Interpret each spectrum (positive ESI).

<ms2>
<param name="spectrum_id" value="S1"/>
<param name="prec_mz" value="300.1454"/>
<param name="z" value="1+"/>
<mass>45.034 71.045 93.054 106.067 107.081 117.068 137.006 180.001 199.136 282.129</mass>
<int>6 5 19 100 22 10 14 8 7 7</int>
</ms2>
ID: Fragments with one fitting formula: 107.081 C3H11N2O2+, 45.034 C2H5O+. Elutes at 492 s.

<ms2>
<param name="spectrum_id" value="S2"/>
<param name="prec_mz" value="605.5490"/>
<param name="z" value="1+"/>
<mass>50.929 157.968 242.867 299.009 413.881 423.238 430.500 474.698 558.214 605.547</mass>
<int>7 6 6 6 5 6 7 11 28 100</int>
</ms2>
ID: Reads as inorganic or metal-containing ion. Elutes at 493 s.

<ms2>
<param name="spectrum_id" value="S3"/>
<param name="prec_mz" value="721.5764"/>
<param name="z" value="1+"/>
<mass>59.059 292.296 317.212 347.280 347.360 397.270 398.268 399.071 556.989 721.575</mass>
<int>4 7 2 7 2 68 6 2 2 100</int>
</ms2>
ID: Ion formula probably C42H82NaO5S+. Another ion of the same compound would help confirm this. Elutes at 508 s.

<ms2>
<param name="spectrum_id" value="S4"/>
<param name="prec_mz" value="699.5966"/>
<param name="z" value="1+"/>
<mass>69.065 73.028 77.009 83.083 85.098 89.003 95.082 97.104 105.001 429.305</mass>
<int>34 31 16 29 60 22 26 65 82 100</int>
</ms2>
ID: Ion formula probably C42H83O5S+. This scan alone may not settle the call. Elutes at 509 s.

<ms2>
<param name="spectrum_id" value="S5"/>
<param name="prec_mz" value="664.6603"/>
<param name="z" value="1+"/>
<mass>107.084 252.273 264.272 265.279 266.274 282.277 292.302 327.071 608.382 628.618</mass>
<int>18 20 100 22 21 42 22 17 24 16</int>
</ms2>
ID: The ion is C43H86NO3+. Some main peaks are unassigned, so the spectrum may be mixed. Elutes at 518 s.

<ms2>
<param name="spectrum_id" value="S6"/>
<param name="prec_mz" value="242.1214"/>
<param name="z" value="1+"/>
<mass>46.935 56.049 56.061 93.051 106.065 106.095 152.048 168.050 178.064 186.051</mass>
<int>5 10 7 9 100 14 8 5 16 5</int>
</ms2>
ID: Tentative formulas, best first: C12H20NO2S+ 0.16. Fragments with one fitting formula: 106.065 C7H8N+, 56.049 C3H6N+. Elutes at 520 s.

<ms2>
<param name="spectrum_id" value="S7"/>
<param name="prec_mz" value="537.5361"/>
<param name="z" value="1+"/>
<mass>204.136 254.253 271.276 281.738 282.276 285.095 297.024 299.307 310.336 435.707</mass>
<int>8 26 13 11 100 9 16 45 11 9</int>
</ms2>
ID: Ion formula probably C34H69N2O2+. Elutes at 529 s.

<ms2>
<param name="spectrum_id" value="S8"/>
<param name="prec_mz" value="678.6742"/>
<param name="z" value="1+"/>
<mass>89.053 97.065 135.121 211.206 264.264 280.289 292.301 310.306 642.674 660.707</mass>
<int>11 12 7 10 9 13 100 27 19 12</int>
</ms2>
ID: Probably Cer 44:1;O2, C44H87NO3, as [M+H]+. Elutes at 540 s.
Peak assignments: 292.301 C20H38N+; 211.206 C14H27O+; 97.065 C6H9O+

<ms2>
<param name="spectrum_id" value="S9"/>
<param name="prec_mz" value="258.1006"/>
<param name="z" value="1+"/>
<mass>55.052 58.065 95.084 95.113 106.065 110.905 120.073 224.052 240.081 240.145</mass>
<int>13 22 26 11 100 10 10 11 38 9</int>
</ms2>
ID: Fragments with one fitting formula: 106.065 C7H8N+, 58.065 C3H8N+. Elutes at 540 s.

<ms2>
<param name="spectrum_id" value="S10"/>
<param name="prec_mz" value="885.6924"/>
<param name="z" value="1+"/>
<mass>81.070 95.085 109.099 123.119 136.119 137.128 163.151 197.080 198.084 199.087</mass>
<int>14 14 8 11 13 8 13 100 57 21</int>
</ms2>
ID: Fragments with one fitting formula: 95.085 C7H11+, 81.070 C6H9+. Elutes at 546 s.

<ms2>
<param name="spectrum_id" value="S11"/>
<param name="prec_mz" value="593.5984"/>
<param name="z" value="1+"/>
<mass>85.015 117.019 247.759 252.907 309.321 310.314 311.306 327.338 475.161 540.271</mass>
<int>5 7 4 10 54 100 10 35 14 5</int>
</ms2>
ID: The ion is C38H77N2O2+. This scan alone may not settle the call. Elutes at 549 s.

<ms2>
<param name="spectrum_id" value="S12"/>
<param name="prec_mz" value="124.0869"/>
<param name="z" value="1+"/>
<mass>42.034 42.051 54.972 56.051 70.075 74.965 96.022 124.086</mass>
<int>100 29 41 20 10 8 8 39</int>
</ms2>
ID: Tentatively 3,3'-Iminobispropanenitrile, N#CCCNCCC#N (C6H9N3, [M+H]+). Class: Organonitrogen compounds. Elutes at 550 s.
Structure candidates for C6H9N3 [M+H]+, most likely first: 3,3'-Iminobispropanenitrile, N#CCCNCCC#N (0.62); not listed (0.38)
Peak assignments: 124.086 C6H10N3+ precursor; 42.034 C2H4N+ (loss of C4H6N2)

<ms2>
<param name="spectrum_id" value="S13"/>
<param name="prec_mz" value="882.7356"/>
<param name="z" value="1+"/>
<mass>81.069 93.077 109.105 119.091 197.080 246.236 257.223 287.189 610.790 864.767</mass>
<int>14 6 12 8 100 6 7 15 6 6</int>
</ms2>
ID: C59H96NO4+; most likely C59H92O4 as [M+NH4]+. No structure assigned. Elutes at 551 s.

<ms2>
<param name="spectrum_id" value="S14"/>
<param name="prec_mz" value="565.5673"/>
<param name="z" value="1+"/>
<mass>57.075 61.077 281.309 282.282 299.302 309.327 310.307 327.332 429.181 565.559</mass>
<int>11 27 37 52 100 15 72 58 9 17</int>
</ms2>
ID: Ion formula probably C36H73N2O2+. Some main peaks are unassigned, so the spectrum may be mixed. Elutes at 551 s.

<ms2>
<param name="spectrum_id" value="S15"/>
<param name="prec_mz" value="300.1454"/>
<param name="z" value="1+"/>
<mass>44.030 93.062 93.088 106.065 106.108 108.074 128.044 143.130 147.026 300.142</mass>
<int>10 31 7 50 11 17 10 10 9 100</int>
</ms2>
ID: Fragments with one fitting formula: 106.065 C7H8N+. Elutes at 551 s.

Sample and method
Species: Canis lupus familiaris
Method: LC-QTOF CSH column, positive mode, MS/MS
Material: duodenum contents (pooled)
Data set: Metabolomics Workbench ST000328 - GNPS - Primary metabolites at different points along dog gastrointestinal tract (CSH chromatography)
Repository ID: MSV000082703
